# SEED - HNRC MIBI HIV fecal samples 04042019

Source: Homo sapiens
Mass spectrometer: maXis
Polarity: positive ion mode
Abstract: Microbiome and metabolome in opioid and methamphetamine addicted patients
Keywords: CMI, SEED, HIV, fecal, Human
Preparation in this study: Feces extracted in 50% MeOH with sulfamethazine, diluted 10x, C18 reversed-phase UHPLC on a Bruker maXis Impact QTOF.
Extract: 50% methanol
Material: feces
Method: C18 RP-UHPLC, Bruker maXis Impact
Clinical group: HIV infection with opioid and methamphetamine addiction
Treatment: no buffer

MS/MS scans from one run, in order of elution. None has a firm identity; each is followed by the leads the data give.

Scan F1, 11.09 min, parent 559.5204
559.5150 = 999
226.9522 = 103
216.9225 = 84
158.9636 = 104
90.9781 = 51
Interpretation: Likely inorganic or metal-containing ion. Confidence 0.80.

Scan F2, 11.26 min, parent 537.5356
537.5336 = 40 <C34H69N2O2+ precursor>
300.3098 = 47
299.3065 = 219 <C18H39N2O+>
283.2834 = 221
282.2801 = 999 <C18H36NO+>
281.2946 = 172 <C18H37N2+>
Interpretation: Tentatively N-[2-(hexadecanoylamino)ethyl]hexadecanamide, CCCCCCCCCCCCCCCC(=O)NCCNC(=O)CCCCCCCCCCCCCCC or a related isomer (C34H68N2O2, [M+H]+). Likely class: Fatty Acyls. Confidence 0.68.
Structure candidates for C34H68N2O2 [M+H]+, most likely first: N-[2-(hexadecanoylamino)ethyl]hexadecanamide, CCCCCCCCCCCCCCCC(=O)NCCNC(=O)CCCCCCCCCCCCCCC (0.68); other (0.32)

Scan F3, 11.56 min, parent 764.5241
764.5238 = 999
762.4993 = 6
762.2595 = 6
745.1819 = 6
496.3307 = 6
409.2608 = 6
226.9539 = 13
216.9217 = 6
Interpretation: Ion formula probably C43H75NO8P+.
